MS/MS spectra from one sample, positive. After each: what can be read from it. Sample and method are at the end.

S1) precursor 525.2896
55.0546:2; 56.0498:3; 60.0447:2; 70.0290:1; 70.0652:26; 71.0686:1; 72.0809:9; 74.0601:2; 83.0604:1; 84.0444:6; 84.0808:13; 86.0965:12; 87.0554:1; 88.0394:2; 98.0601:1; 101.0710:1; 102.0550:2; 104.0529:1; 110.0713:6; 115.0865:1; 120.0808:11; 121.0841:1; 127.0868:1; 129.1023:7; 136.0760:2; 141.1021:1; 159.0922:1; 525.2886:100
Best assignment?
Formula candidates: C29H41N4O3S+ (97% of fragment height). By mass alone: 136.0760 C8H10NO+, 129.1023 C6H13N2O+, 120.0808 C8H10N+, 110.0713 C5H8N3+, 102.0550 C4H8NO2+, 88.0394 C3H6NO2+, 86.0965 C5H12N+, 84.0808 C5H10N+, 84.0444 C4H6NO+, 74.0601 C3H8NO+, 72.0809 C4H10N+, 70.0652 C4H8N+, 60.0447 C2H6NO+, 56.0498 C3H6N+, 55.0546 C4H7+. Commonly read as 120.0808 (phenylalanine immonium), 110.0713 (histidine immonium), 86.0965 (leucine or isoleucine immonium), though other structures fit. Retention 2.3 min.

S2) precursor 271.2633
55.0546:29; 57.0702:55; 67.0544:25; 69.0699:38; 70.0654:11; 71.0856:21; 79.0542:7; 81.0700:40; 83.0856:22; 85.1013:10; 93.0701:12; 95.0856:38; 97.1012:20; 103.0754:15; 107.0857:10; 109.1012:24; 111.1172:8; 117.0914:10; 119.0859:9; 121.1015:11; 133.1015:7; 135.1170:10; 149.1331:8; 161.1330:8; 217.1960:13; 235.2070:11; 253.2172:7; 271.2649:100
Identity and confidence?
By mass alone: 117.0914 C6H13O2+, 111.1172 C8H15+, 103.0754 C5H11O2+, 97.1012 C7H13+, 85.1013 C6H13+, 83.0856 C6H11+, 71.0856 C5H11+, 70.0654 C4H8N+, 69.0699 C5H9+, 67.0544 C5H7+, 57.0702 C4H9+, 55.0546 C4H7+. Commonly read as 70.0654 (proline immonium), though other structures fit. Retention 1.9 min.

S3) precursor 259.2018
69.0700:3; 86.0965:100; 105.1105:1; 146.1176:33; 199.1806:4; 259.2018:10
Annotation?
[M+H]+ of C13H26N2O3; a weak lead is Leu-leu-ome, COC(=O)C(CC(C)C)NC(=O)C(N)CC(C)C or something close to it. Likely class: Carboxylic acids and derivatives. Retention 2.4 min.
Peak assignments: 259.2018 = C13H27N2O3+ (precursor) | 146.1176 = C7H16NO2+ (loss of C6H11NO) | 86.0965 = C5H12N+ (loss of C8H15NO3)
Candidates for C13H26N2O3 [M+H]+, with the chance of each: 52% Leu-leu-ome, COC(=O)C(CC(C)C)NC(=O)C(N)CC(C)C | 48% not listed

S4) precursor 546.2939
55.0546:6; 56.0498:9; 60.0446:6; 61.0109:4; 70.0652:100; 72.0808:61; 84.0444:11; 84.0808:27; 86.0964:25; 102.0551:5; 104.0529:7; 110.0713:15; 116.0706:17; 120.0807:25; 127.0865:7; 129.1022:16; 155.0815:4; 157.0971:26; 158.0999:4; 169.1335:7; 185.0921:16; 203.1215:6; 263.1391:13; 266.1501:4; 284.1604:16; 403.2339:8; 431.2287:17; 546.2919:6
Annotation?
By mass alone: 169.1335 C9H17N2O+, 157.0971 C7H13N2O2+, 129.1022 C6H13N2O+, 127.0865 C6H11N2O+, 120.0807 C8H10N+, 116.0706 C5H10NO2+, 110.0713 C5H8N3+, 86.0964 C5H12N+, 84.0808 C5H10N+, 84.0444 C4H6NO+, 72.0808 C4H10N+, 70.0652 C4H8N+, 60.0446 C2H6NO+, 56.0498 C3H6N+, 55.0546 C4H7+. Commonly read as 120.0807 (phenylalanine immonium), 86.0964 (leucine or isoleucine immonium), 84.0808 (lysine or pipecolate immonium), though other structures fit. Retention 2.3 min.

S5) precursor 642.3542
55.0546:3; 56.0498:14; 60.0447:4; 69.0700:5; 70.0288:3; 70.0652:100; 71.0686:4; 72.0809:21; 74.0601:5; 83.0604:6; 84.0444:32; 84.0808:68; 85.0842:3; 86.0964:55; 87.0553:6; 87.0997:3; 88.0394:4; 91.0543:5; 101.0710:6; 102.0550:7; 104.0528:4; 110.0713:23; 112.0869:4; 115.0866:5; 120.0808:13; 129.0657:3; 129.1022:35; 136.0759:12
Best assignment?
By mass alone: 136.0759 C8H10NO+, 129.1022 C6H13N2O+, 120.0808 C8H10N+, 110.0713 C5H8N3+, 102.0550 C4H8NO2+, 101.0710 C4H9N2O+, 91.0543 C7H7+, 87.0553 C3H7N2O+, 86.0964 C5H12N+, 84.0808 C5H10N+, 84.0444 C4H6NO+, 83.0604 C4H7N2+, 74.0601 C3H8NO+, 72.0809 C4H10N+, 70.0652 C4H8N+, 69.0700 C5H9+, 56.0498 C3H6N+. Commonly read as 110.0713 (histidine immonium), 86.0964 (leucine or isoleucine immonium), 84.0808 (lysine or pipecolate immonium), though other structures fit. Retention 2.3 min.

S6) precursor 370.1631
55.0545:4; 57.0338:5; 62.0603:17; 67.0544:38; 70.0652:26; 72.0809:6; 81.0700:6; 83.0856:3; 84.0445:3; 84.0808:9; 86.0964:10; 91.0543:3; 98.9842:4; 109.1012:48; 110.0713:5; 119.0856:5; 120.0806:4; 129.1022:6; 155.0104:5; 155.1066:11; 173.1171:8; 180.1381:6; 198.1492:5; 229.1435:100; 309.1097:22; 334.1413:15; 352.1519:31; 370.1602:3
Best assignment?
A weak lead: LPE 9:1;O, C14H28NO8P, [M+H]+. Retention 2.3 min.
Peak assignments: 370.1602 = C14H29NO8P+ (precursor) | 352.1519 = C14H27NO7P+ (loss of H2O) | 334.1413 = C14H25NO6P+ (loss of 2 H2O) | 309.1097 = C12H22O7P+ (loss of C2H7NO) | 229.1435 = C12H21O4+ (loss of C2H8NO4P) | 198.1492 = C11H20NO2+ (loss of C3H9O6P) | 180.1381 = C11H18NO+ (loss of C3H11O7P) | 173.1171 = C9H17O3+ (loss of C5H12NO5P) | 155.1066 = C9H15O2+ | 155.0104 = C3H8O5P+ | 119.0856 = C9H11+ | 109.1012 = C8H13+ | 98.9842 = H4O4P+ | 86.0964 = C5H12N+ | 84.0808 = C5H10N+ | 81.0700 = C6H9+ | 72.0809 = C4H10N+ | 70.0652 = C4H8N+ | 67.0544 = C5H7+ | 62.0603 = C2H8NO+ | 57.0338 = C3H5O+ | 55.0545 = C4H7+

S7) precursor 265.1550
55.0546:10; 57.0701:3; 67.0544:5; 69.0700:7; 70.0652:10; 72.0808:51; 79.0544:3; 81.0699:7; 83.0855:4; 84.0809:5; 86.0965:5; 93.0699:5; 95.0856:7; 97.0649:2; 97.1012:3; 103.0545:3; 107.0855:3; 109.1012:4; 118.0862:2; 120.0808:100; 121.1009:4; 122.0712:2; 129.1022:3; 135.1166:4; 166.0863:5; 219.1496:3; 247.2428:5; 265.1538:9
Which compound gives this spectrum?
Likely formula C14H20N2O3 ([M+H]+, ion C14H21N2O3+). A better scan would help confirm this. Retention 2.1 min.
Peak assignments: 265.1538 = C14H21N2O3+ (precursor) | 166.0863 = C9H12NO2+ (loss of C5H9NO) | 120.0808 = C8H10N+ (loss of C6H11NO3) | 95.0856 = C7H11+ (loss of C7H10N2O3) | 93.0699 = C7H9+ (loss of C7H12N2O3) | 86.0965 = C5H12N+ (loss of C9H9NO3) | 84.0809 = C5H10N+ (loss of C9H11NO3) | 81.0699 = C6H9+ (loss of C8H12N2O3) | 72.0808 = C4H10N+ (loss of C10H11NO3) | 70.0652 = C4H8N+ (loss of C10H13NO3) | 69.0700 = C5H9+ (loss of C9H12N2O3) | 67.0544 = C5H7+ (loss of C9H14N2O3) | 55.0546 = C4H7+
Candidates for C14H20N2O3 [M+H]+, with the chance of each: 29% Phenylalanylvaline, CC(C)C(NC(=O)C(N)Cc1ccccc1)C(=O)O | 71% not listed

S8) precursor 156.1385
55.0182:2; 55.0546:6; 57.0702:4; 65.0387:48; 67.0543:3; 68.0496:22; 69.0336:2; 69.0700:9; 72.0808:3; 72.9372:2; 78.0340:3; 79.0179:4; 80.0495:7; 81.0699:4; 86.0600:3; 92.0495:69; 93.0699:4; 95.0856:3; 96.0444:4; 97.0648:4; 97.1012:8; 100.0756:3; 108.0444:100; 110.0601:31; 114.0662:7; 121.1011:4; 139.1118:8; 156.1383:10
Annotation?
Best ion formula, uncertain: C9H18NO+. May be an in-source fragment. Much of the strong signal is not assigned to this ion. Retention 2.3 min.

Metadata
Organism: Mus musculus
Mass spectrometer: Q Exactive
Preparation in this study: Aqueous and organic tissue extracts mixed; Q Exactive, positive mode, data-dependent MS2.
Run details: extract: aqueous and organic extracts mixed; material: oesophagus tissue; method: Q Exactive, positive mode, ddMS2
Data set: Mice GIMap Oesophagus Positive
